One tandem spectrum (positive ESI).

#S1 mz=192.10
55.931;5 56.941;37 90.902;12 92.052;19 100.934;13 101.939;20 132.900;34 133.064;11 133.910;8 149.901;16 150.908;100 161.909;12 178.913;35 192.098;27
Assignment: Reads as inorganic or metal-containing ion. This scan alone may not settle the call. RT 343 s.

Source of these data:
MS platform: ABI Sciex 5600 TripleTOF
Preparation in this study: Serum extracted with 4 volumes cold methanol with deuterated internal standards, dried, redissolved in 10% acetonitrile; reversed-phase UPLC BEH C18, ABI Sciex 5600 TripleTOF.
Run type: standard
Run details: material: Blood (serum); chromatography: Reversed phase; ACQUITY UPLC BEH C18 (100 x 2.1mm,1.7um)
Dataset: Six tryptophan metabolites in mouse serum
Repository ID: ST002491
